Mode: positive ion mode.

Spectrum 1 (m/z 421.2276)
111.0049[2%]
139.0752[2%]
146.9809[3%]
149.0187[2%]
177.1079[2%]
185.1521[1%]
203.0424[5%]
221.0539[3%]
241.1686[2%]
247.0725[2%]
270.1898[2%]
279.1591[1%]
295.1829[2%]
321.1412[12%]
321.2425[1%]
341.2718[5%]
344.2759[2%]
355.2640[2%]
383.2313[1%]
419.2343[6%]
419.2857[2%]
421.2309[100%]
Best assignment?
[M+Na]+ of C18H39O7P; best candidate, uncertain: Tri(butoxyethyl)phosphate, CCCCOCCOP(=O)(OCCOCCCC)OCCOCCCC. tR 371 s.
Chance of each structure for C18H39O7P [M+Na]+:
- Tri(butoxyethyl)phosphate, CCCCOCCOP(=O)(OCCOCCCC)OCCOCCCC 0.56
- something else 0.44
Fragment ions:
- 139.0752: C8H11O2+
- 146.9809: C2H5NaO4P+
- 185.1521: C11H21O2+
- 203.0424: C6H13NaO4P+
- 221.0539: C6H15NaO5P+
- 247.0725: C8H17NaO5P+
- 321.1412: C12H27NaO6P+
- 421.2309: C18H39NaO7P+ (precursor)

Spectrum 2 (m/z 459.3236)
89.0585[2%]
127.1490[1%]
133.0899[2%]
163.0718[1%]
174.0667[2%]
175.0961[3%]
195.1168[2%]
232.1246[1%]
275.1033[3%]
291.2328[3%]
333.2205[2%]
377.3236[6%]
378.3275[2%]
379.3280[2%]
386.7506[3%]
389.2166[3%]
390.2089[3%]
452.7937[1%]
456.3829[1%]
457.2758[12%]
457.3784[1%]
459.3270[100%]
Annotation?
Low-mass fragments fit 127.1490 C9H19+, 89.0585 C4H9O2+. Possible markers: 89.0585 (polyethylene glycol unit). Formula: undetermined. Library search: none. tR 380 s.

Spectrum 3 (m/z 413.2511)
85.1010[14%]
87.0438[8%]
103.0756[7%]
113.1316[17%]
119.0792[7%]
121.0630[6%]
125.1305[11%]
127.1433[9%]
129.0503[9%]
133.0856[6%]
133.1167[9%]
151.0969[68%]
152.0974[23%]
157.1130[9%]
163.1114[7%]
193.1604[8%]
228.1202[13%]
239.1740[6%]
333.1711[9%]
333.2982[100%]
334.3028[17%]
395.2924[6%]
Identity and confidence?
Ion C19H41O7S+, likely [M+H]+ of C19H40O7S; structure open. This scan alone may not settle the call. tR 368 s.
Chance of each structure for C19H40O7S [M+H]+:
- 2-[2-(2-tridecoxyethoxy)ethoxy]ethyl hydrogen sulfate, CCCCCCCCCCCCCOCCOCCOCCOS(=O)(=O)O 0.42
- something else 0.58
Fragment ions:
- 85.1010: C6H13+
- 87.0438: C4H7O2+
- 103.0756: C5H11O2+
- 113.1316: C8H17+
- 121.0630: C8H9O+
- 125.1305: C9H17+
- 133.0856: C6H13O3+
- 151.0969: C6H15O4+
- 163.1114: C11H15O+
- 193.1604: C13H21O+
- 333.1711: C16H29O5S+ (C3H12O2 lost)
- 333.2982: C19H41O4+ (SO3 lost)

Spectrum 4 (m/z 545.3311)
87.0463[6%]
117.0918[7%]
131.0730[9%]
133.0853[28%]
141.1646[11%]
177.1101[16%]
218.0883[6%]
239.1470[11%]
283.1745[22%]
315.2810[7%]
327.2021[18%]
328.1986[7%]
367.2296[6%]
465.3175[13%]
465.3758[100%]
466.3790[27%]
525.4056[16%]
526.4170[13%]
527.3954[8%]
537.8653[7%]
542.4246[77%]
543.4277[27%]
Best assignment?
[M+H]+ of C25H52O10S; a weak lead is CCCCCCCCCCCCCOCCOCCOCCOCCOCCOCCOS(=O)(=O)O or something close to it. Class: Organic sulfuric acids and derivatives. This scan alone may not settle the call. tR 377 s.
Chance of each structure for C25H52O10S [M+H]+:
- CCCCCCCCCCCCCOCCOCCOCCOCCOCCOCCOS(=O)(=O)O 0.57
- something else 0.43
Fragment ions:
- 117.0918: C6H13O2+
- 133.0853: C6H13O3+
- 141.1646: C10H21+
- 177.1101: C8H17O4+
- 327.2021: C14H31O8+
- 367.2296: C17H35O8+
- 465.3758: C25H53O7+ (SO3 lost)

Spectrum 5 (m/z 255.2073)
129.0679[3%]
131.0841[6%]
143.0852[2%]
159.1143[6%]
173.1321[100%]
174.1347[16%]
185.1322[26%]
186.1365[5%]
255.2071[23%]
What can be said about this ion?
Ion formula probably C19H27+. tR 392 s.
Fragment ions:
- 131.0841: C10H11+
- 173.1321: C13H17+ (C6H10 lost)
- 185.1322: C14H17+ (C5H10 lost)

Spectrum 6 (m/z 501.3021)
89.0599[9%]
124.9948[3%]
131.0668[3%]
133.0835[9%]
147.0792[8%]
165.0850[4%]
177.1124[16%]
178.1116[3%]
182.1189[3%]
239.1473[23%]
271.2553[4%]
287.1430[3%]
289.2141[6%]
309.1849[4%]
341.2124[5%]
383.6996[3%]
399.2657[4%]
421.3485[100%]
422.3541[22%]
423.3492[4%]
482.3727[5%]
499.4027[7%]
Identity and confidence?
Precursor loses SO3 to 421.3485. Low-mass fragments fit 89.0599 C4H9O2+. Formula: undetermined. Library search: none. tR 377 s.

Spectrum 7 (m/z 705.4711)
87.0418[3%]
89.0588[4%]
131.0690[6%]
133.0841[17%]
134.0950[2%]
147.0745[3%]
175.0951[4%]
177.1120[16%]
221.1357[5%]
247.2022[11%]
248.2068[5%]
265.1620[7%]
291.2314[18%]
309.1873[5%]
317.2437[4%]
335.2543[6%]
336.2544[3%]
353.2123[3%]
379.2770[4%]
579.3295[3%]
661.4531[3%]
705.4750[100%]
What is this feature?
Ion formula probably C37H69O12+. This ion alone may not settle the call. tR 387 s.
Fragment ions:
- 89.0588: C4H9O2+
- 131.0690: C6H11O3+
- 133.0841: C6H13O3+
- 175.0951: C8H15O4+
- 177.1120: C8H17O4+
- 221.1357: C10H21O5+
- 265.1620: C12H25O6+
- 291.2314: C19H31O2+
- 317.2437: C21H33O2+
- 335.2543: C21H35O3+
- 353.2123: C23H29O3+
- 661.4531: C35H65O11+ (C2H4O lost)
- 705.4750: C37H69O12+ (precursor)

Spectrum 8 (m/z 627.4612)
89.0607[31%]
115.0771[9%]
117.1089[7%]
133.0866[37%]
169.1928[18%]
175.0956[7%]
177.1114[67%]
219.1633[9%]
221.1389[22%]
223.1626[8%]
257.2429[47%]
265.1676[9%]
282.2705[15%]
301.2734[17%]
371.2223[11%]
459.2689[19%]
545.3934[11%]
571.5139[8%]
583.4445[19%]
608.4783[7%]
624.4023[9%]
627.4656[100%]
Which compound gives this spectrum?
Ion C32H67O11+, likely [M+H]+ of C32H66O11; structure open. Class: Organooxygen compounds. This scan alone may not settle the call. tR 398 s.
Chance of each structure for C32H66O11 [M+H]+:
- CCCCCCCCCCCCOCCOCCOCCOCCOCCOCCOCCOCCOCCOCCO 0.38
- something else 0.62
Fragment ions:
- 89.0607: C4H9O2+
- 115.0771: C6H11O2+
- 133.0866: C6H13O3+
- 169.1928: C12H25+
- 175.0956: C8H15O4+
- 177.1114: C8H17O4+
- 221.1389: C10H21O5+
- 301.2734: C18H37O3+
- 583.4445: C30H63O10+ (C2H4O lost)
- 627.4656: C32H67O11+ (precursor)

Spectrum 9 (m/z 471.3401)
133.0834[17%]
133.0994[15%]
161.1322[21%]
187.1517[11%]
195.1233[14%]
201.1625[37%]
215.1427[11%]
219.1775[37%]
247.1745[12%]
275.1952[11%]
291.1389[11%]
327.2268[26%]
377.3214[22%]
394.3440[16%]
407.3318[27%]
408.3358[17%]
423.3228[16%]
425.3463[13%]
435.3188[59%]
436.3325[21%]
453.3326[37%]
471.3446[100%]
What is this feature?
Precursor loses H2O to 453.3326, 2 H2O to 435.3188. Formula: undetermined. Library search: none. tR 367 s.

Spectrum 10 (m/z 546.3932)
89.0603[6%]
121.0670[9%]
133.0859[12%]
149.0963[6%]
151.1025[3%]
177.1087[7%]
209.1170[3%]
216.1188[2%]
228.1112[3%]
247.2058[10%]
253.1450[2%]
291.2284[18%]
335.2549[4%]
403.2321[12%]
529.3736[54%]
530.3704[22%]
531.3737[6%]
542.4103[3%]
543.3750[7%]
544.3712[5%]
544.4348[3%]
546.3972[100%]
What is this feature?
The ion is C29H56NO8+. Class: Benzene and substituted derivatives. This scan alone may not settle the call. tR 393 s.
Fragment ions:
- 149.0963: C10H13O+
- 209.1170: C12H17O3+
- 247.2058: C17H27O+
- 253.1450: C14H21O4+
- 291.2284: C19H31O2+
- 403.2321: C20H35O8+
- 529.3736: C29H53O8+ (NH3 lost)
- 530.3704: C28H52NO8+ (CH4 lost)
- 546.3972: C29H56NO8+ (precursor)

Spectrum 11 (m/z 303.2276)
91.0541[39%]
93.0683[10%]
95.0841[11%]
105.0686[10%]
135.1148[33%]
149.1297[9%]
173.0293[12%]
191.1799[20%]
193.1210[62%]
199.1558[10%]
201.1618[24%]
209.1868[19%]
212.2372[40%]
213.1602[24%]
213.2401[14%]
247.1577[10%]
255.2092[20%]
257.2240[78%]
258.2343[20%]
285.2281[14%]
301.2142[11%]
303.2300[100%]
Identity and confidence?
The ion is C20H31O2+. This scan alone may not settle the call. tR 367 s.
Fragment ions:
- 91.0541: C7H7+
- 93.0683: C7H9+
- 95.0841: C7H11+
- 105.0686: C8H9+
- 135.1148: C10H15+
- 191.1799: C14H23+
- 193.1210: C12H17O2+
- 201.1618: C15H21+
- 255.2092: C19H27+ (CH4O2 lost)
- 257.2240: C19H29+ (CH2O2 lost)
- 303.2300: C20H31O2+ (precursor)

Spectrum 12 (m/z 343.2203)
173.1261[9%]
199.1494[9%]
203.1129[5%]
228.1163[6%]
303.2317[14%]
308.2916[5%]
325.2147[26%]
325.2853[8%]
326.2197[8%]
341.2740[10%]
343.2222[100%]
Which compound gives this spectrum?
Ion formula probably C20H32NaO3+. This scan alone may not settle the call. tR 375 s.

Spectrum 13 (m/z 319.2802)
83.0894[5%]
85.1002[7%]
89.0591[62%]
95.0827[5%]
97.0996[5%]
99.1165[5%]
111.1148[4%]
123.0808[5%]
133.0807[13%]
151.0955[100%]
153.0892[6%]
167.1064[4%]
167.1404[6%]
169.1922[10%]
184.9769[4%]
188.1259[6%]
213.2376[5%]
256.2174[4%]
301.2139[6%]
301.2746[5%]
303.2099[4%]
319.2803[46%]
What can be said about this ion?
[M+H]+ of C18H38O4; a weak lead is Triethylene Glycol Monododecyl Ether, CCCCCCCCCCCCOCCOCCOCCO or something close to it. Class: Organooxygen compounds. tR 404 s.
Chance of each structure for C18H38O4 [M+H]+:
- Triethylene Glycol Monododecyl Ether, CCCCCCCCCCCCOCCOCCOCCO 0.67
- something else 0.33
Fragment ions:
- 85.1002: C6H13+
- 97.0996: C7H13+
- 99.1165: C7H15+
- 111.1148: C8H15+
- 123.0808: C8H11O+
- 151.0955: C6H15O4+
- 301.2746: C18H37O3+ (H2O lost)
- 319.2803: C18H39O4+ (precursor)

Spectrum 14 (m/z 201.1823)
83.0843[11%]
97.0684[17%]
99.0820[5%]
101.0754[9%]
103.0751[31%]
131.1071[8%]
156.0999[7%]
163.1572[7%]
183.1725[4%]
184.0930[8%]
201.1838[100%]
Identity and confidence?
Ion formula probably C12H25O2+. Class: Fatty Acyls. This scan alone may not settle the call. tR 379 s.
Fragment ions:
- 83.0843: C6H11+
- 99.0820: C6H11O+
- 103.0751: C5H11O2+ (C7H14 lost)
- 131.1071: C7H15O2+ (C5H10 lost)
- 183.1725: C12H23O+ (H2O lost)
- 201.1838: C12H25O2+ (precursor)

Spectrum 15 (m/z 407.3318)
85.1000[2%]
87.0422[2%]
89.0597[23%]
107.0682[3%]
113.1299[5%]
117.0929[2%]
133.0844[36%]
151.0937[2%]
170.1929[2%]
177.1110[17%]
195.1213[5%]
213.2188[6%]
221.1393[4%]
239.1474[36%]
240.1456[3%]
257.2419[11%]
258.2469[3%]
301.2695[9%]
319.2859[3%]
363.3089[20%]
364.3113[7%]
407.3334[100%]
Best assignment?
[M+H]+ of C22H46O6; a weak lead is Laureth-5, CCCCCCCCCCCCOCCOCCOCCOCCOCCO or something close to it. Class: Organooxygen compounds. tR 402 s.
Chance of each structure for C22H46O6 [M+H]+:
- Laureth-5, CCCCCCCCCCCCOCCOCCOCCOCCOCCO 0.39
- CCCCCCCCC(C)CCOCCOCCOCCOCCOCCO 0.03
- something else 0.58
Fragment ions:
- 85.1000: C6H13+
- 87.0422: C4H7O2+
- 107.0682: C4H11O3+
- 195.1213: C8H19O5+
- 213.2188: C14H29O+
- 239.1474: C10H23O6+
- 319.2859: C18H39O4+ (C4H8O2 lost)
- 363.3089: C20H43O5+ (C2H4O lost)
- 407.3334: C22H47O6+ (precursor)

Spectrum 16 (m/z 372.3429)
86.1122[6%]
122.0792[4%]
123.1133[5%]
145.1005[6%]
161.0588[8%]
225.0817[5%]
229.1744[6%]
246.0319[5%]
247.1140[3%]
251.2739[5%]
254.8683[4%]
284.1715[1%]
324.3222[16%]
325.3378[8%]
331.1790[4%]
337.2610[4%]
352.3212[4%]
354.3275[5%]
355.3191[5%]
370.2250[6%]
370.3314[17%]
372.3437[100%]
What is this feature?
Ion formula probably C22H46NO3+. This scan alone may not settle the call. tR 368 s.

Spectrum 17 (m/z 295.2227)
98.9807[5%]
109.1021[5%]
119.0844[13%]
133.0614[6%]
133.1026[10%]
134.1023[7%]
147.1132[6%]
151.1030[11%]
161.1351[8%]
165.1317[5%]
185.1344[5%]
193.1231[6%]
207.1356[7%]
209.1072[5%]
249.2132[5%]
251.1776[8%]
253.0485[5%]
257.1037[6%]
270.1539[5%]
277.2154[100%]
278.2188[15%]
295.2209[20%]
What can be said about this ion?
The ion is C18H31O3+. This scan alone may not settle the call. tR 370 s.
Fragment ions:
- 109.1021: C8H13+
- 119.0844: C9H11+
- 133.1026: C10H13+
- 193.1231: C12H17O2+
- 207.1356: C13H19O2+ (C5H12O lost)
- 277.2154: C18H29O2+ (H2O lost)

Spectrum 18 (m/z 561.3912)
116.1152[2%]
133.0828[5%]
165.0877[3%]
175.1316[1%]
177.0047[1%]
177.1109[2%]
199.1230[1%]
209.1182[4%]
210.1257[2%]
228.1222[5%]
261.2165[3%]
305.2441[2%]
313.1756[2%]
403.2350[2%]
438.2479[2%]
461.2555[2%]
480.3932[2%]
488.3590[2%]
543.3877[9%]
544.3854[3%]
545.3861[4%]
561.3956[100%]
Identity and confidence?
Ion formula probably C28H58NaO9+. This ion alone may not settle the call. tR 401 s.

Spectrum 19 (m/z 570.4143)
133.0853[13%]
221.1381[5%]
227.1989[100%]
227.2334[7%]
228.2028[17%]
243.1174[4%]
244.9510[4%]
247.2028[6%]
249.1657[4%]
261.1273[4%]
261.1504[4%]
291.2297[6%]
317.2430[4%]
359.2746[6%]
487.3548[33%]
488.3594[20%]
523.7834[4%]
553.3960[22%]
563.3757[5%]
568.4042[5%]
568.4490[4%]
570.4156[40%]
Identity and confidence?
Ion formula probably C28H60NO10+. This scan alone may not settle the call. tR 381 s.
Fragment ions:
- 133.0853: C6H13O3+
- 221.1381: C10H21O5+
- 227.1989: C14H27O2+
- 247.2028: C17H27O+
- 249.1657: C19H21+
- 291.2297: C19H31O2+
- 488.3594: C26H50NO7+ (C2H10O3 lost)
- 553.3960: C28H57O10+ (NH3 lost)
- 570.4156: C28H60NO10+ (precursor)

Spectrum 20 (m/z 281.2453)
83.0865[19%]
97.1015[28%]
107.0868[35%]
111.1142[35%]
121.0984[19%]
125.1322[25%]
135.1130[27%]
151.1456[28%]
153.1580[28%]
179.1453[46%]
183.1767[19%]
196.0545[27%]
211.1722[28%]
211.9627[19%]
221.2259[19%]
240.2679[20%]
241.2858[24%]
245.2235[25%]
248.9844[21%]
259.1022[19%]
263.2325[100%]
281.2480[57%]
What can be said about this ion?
Ion formula probably C18H33O2+. Some main peaks are unassigned, so the spectrum may be mixed. tR 369 s.

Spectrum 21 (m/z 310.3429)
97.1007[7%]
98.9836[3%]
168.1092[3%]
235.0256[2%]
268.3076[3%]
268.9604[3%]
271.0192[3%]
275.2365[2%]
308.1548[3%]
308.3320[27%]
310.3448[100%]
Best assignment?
Ion formula probably C21H44N+. This scan alone may not settle the call. tR 374 s.

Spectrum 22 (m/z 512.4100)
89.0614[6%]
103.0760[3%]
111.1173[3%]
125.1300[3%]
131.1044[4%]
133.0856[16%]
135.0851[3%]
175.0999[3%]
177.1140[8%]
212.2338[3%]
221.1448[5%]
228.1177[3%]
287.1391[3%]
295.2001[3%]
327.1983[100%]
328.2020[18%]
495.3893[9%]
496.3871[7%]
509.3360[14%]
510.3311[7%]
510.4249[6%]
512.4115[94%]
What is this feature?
Ion formula probably C33H54NO3+. This scan alone may not settle the call. tR 395 s.
Fragment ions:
- 327.1983: C21H27O3+
- 512.4115: C33H54NO3+ (precursor)

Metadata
Sample origin: Homo sapiens
Instrument: maXis
Preparation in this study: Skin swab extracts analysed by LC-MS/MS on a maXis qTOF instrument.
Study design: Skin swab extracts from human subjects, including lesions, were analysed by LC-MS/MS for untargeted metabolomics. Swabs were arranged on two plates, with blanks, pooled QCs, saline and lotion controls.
Material: skin swab extract
Project: skin swabs
